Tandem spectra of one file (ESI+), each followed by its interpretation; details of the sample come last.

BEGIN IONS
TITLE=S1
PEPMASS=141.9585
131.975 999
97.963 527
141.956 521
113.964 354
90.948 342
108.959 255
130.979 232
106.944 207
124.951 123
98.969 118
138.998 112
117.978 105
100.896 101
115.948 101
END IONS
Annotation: Reads as inorganic or metal-containing ion. This scan alone may not settle the call. Confidence 0.78. Retention 598 s.

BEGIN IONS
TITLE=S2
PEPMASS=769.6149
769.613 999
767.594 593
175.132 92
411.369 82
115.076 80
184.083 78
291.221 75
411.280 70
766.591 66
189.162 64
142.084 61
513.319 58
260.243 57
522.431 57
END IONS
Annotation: Ion formula probably C43H86NaO9+. This ion alone may not settle the call. Retention 554 s.

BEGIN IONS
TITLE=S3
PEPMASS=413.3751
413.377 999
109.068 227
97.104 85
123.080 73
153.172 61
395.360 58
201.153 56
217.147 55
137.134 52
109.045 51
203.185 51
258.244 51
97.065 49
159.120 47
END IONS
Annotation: Ion formula probably C29H49O+. This scan alone may not settle the call. Retention 593 s.

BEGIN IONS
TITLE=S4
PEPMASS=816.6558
654.602 999 C40H80NO5+
636.595 324 C40H78NO4+
655.610 245
637.588 196 C44H77O2+
280.259 179
816.655 126 C46H90NO10+ precursor
656.600 114 C43H78NO3+
262.251 113 C18H32N+
655.541 112
636.518 86
637.635 81 C45H81O+
438.277 79
356.352 77 C22H46NO2+
117.094 73
END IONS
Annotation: C46H90NO10+; most likely C46H89NO10 as [M+H]+. No structure assigned. Confidence 0.87. Retention 584 s.

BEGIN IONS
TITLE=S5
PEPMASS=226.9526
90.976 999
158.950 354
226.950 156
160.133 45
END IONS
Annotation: Probably not a sample metabolite as such: salt cluster ion, C3HO4F3Na3+. This scan alone may not settle the call. Confidence 0.95. Retention 595 s.

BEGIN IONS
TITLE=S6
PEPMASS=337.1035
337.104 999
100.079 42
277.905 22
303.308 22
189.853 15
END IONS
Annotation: Ion formula probably C18H18NaO5+. This ion alone may not settle the call. Retention 574 s.

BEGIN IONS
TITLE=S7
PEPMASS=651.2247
337.102 999
338.093 233
649.490 207
339.106 132
351.249 99
365.274 91
369.250 91
280.260 89
339.275 89
85.063 88 C5H9O+
137.099 85
547.442 81
321.238 80
632.665 77
END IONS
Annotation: Ion formula probably C36H36NaO10+. This scan alone may not settle the call. Confidence 0.77. Retention 558 s.

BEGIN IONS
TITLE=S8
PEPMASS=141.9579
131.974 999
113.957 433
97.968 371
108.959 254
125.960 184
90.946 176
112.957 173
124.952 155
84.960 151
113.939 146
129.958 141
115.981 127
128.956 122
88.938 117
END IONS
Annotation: Reads as inorganic or metal-containing ion. This scan alone may not settle the call. Confidence 0.78. Retention 599 s.

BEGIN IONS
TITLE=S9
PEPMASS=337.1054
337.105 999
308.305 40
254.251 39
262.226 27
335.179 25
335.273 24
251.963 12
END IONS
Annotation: Ion formula probably C18H18NaO5+. This ion alone may not settle the call. Retention 569 s.

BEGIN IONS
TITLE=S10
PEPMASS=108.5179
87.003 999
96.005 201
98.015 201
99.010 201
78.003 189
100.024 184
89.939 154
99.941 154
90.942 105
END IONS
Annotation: Reads as inorganic or metal-containing ion. This scan alone may not settle the call. Confidence 0.77. Retention 601 s.

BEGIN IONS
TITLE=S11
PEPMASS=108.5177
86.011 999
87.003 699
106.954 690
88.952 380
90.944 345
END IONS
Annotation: Reads as inorganic or metal-containing ion. This scan alone may not settle the call. Confidence 0.77. Retention 597 s.

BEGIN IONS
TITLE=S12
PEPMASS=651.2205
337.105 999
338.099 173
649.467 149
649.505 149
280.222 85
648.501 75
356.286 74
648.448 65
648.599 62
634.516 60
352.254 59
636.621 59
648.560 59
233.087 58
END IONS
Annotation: The ion is C36H36NaO10+. This scan alone may not settle the call. Confidence 0.96. Retention 547 s.

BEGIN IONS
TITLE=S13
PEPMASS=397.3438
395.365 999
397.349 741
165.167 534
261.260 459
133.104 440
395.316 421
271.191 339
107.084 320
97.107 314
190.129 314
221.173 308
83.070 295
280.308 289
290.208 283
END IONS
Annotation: Ion formula probably C28H45O+. This scan alone may not settle the call. Some main peaks are unassigned, so the spectrum may be mixed. Retention 565 s.

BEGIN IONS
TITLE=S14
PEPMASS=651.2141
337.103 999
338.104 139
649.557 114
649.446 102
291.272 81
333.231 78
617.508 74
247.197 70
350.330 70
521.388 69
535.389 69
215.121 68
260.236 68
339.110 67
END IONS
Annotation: Ion formula probably C36H36NaO10+. This scan alone may not settle the call. Confidence 0.88. Retention 560 s.

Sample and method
Source: Homo sapiens
Mass spectrometer: maXis
Preparation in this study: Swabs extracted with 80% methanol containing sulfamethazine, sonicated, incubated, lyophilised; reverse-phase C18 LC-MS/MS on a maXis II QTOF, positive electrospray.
Extract: 80% methanol
Material: skin swab
Clinical group: deceased
Treatment: decomposition of donor body outdoors
Method: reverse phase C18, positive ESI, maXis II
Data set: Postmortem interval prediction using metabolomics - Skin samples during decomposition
